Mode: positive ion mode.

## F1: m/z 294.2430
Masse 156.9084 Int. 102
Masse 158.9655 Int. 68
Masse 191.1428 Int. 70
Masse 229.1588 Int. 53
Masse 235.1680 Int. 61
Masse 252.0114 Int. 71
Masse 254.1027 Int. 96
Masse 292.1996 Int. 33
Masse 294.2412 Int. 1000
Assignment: Composition C16H33NNaO2+; not identified further. Another ion of the same compound would help confirm this. It comes off at 6.2 min.

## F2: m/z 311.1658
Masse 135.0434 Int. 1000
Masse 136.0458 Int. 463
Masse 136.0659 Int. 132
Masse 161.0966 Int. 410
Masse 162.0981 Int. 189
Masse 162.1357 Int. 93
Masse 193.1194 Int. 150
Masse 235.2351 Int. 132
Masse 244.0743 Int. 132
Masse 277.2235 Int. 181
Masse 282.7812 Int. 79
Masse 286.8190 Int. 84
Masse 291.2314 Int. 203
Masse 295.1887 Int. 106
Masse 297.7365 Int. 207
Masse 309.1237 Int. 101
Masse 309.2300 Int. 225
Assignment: Tentatively Avobenzone, COc1ccc(C(=O)CC(=O)c2ccc(C(C)(C)C)cc2)cc1 or a related isomer (C20H22O3, [M+H]+). It comes off at 6.2 min.

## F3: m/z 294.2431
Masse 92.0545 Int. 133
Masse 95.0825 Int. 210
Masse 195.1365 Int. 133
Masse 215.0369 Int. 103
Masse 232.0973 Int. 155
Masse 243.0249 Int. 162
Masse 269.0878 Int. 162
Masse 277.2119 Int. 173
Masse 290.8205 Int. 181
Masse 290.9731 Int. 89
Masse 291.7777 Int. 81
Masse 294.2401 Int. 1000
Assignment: Composition C16H33NNaO2+; not identified further. Another ion of the same compound would help confirm this. It comes off at 6.2 min.

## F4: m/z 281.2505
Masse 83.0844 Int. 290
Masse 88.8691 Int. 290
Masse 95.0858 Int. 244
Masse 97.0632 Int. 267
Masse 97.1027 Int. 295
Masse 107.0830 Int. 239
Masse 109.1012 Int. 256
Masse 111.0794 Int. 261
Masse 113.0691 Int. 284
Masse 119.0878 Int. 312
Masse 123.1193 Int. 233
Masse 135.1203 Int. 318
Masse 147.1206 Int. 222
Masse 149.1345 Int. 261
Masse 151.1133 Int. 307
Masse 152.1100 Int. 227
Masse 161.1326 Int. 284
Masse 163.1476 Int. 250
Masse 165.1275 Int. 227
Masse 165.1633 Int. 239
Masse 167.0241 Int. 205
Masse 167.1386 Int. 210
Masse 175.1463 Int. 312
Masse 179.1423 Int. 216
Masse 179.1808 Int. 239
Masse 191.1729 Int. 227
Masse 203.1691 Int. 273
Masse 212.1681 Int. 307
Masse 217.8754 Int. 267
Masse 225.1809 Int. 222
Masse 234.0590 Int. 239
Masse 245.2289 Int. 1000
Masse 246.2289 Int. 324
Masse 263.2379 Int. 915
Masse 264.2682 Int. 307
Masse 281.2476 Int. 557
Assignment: Composition C18H33O2+; not identified further. Some main peaks are unassigned, so the spectrum may be mixed. It comes off at 6.2 min.

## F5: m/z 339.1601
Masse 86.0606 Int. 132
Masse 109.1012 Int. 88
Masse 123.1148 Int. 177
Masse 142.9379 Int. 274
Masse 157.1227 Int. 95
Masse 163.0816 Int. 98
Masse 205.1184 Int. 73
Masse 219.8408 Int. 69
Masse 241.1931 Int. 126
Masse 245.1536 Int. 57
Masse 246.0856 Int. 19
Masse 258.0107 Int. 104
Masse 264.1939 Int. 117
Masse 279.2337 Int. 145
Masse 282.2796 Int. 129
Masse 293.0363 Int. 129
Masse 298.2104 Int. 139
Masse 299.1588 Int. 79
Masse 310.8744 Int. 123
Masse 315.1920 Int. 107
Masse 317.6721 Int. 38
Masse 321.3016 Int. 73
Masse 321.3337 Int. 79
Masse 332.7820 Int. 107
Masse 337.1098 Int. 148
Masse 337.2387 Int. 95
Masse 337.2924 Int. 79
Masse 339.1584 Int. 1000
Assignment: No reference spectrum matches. Formula: undetermined. Fragments with one fitting formula: 157.1227 C9H17O2+, 109.1012 C8H13+, 86.0606 C4H8NO+. It comes off at 6.2 min.

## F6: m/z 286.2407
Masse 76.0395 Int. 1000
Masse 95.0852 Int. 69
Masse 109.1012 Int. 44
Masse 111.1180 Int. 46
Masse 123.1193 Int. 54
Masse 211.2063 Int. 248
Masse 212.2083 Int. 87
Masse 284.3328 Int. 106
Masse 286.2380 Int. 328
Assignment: [M+H]+ of C16H31NO3; probably Gly-C14:0, CCCCCCCCCCCCCC(=O)NCC(=O)O or a near isomer. Likely class: Carboxylic acids and derivatives. It comes off at 6.2 min.
Chance of each structure for C16H31NO3 [M+H]+: Gly-C14:0, CCCCCCCCCCCCCC(=O)NCC(=O)O: 85%; none of these: 15%
Assigned peaks: 286.2380 = C16H32NO3+ precursor; 211.2063 = C14H27O+ (C2H5NO2 lost); 109.1012 = C8H13+; 95.0852 = C7H11+; 76.0395 = C2H6NO2+

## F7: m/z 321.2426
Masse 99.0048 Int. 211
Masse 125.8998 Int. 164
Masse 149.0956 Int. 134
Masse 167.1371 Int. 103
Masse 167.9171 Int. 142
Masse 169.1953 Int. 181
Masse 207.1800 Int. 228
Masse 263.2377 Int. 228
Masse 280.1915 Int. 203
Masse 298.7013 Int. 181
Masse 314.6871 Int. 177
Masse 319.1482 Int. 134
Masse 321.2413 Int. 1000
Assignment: Ion formula probably C18H34NaO3+. Another ion of the same compound would help confirm this. It comes off at 6.2 min.

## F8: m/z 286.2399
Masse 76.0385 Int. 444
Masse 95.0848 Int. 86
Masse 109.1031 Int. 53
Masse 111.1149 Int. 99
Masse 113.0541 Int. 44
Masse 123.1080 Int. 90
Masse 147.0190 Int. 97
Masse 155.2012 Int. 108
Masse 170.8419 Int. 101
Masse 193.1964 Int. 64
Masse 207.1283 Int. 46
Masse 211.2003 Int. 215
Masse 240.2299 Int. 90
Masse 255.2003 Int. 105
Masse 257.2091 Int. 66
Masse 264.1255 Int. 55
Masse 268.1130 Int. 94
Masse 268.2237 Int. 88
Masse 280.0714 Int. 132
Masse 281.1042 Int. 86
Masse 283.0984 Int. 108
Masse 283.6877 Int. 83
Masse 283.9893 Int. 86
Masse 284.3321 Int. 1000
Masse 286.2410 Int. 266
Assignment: Composition C16H32NO3+; not identified further. Some main peaks are unassigned, so the spectrum may be mixed. It comes off at 6.3 min.

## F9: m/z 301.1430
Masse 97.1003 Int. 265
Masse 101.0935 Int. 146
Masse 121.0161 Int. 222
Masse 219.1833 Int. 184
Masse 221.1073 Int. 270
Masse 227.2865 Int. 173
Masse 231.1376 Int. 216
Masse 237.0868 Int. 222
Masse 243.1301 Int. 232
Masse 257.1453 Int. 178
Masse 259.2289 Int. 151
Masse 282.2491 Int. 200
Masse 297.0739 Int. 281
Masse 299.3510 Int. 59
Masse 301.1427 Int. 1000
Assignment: Ion formula probably C16H22NaO4+. A better scan would help confirm this. It comes off at 6.3 min.

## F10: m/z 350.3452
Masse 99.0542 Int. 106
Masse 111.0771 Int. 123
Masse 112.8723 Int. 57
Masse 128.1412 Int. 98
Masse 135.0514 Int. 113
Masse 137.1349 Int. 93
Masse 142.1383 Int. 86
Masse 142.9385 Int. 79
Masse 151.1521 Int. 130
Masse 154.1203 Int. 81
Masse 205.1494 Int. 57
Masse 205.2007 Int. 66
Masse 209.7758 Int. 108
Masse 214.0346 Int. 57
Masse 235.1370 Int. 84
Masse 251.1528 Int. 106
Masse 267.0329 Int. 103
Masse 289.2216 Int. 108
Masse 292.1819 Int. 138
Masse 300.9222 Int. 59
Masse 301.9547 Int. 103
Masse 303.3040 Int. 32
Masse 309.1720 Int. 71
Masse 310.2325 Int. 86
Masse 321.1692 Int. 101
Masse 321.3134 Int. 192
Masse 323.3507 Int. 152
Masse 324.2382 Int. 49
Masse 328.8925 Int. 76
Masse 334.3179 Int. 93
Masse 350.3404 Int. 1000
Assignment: Ion formula probably C23H44NO+. A better scan would help confirm this. It comes off at 6.3 min.

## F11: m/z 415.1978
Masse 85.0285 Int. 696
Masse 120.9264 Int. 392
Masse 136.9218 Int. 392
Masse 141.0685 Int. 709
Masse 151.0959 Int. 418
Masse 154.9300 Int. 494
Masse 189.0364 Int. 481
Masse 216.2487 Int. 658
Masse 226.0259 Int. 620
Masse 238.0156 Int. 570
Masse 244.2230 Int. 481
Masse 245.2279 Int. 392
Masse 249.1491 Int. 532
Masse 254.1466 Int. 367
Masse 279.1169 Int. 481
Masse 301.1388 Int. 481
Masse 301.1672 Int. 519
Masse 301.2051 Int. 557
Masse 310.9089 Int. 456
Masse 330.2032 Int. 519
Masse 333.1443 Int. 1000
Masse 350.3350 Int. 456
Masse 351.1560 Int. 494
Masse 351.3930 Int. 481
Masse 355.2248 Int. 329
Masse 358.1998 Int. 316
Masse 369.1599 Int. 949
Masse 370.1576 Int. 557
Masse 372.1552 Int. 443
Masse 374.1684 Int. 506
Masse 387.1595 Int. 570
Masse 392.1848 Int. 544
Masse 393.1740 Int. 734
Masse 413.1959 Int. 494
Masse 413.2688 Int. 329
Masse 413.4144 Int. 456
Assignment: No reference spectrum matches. Formula: undetermined. Fragments with one fitting formula: 85.0285 C4H5O2+. It comes off at 6.3 min.

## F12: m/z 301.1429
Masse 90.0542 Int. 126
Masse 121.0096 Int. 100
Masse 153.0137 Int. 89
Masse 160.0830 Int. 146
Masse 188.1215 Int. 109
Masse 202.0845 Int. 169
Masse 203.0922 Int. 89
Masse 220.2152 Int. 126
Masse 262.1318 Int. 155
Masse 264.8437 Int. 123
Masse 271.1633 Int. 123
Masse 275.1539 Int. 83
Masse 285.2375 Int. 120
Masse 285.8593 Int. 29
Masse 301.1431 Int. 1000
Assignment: Ion formula probably C16H22NaO4+. A better scan would help confirm this. It comes off at 6.4 min.

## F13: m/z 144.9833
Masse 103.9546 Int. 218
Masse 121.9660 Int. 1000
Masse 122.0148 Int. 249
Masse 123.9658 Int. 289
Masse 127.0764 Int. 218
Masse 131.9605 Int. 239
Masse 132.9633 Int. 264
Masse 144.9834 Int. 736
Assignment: Reads as iron adduct ion (FeC3H7NO2+). A better scan would help confirm this. It comes off at 6.4 min.

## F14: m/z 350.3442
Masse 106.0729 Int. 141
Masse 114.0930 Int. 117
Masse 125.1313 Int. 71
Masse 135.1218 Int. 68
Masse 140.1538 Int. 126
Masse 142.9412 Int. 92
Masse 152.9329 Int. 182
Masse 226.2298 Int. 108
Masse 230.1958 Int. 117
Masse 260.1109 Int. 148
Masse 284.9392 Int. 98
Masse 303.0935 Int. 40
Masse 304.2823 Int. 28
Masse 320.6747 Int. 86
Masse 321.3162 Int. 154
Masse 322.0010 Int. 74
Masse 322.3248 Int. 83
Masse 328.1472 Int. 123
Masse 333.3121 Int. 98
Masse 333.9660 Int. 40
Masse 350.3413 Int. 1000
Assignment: Ion formula probably C23H44NO+. A better scan would help confirm this. It comes off at 6.4 min.

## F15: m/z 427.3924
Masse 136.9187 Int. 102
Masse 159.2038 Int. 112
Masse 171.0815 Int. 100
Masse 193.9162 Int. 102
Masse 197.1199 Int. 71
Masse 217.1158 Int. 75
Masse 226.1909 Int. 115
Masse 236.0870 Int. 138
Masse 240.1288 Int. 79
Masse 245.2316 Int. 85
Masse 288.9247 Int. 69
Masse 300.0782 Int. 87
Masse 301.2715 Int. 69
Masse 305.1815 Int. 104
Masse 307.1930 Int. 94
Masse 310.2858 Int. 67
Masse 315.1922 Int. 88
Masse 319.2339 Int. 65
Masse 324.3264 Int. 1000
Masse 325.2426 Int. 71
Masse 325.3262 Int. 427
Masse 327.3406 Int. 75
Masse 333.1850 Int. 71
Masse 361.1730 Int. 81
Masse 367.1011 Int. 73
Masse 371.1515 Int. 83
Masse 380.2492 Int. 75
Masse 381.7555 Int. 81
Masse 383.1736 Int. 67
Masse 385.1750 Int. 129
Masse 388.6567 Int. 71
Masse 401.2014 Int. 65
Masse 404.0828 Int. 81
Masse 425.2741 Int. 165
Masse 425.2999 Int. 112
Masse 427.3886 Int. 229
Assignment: Ion formula probably C25H51N2O3+. It comes off at 6.4 min.

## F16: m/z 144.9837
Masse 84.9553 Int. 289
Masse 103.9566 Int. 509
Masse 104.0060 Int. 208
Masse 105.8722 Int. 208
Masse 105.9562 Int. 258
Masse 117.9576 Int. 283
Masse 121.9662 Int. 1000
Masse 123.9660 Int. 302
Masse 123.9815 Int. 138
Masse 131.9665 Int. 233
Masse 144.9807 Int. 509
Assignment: Reads as inorganic or metal-containing ion. It comes off at 6.4 min.

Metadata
Source: Homo sapiens
Instrument: maXis
Sample: material: hand skin swab; clinical group: healthy; method: C18 reverse phase, ESI positive, maXis; extract: ethanol-water (1:1)
Data set: Trace detection of skin molecules on objects Volunteers 1-11 MS/MS Data
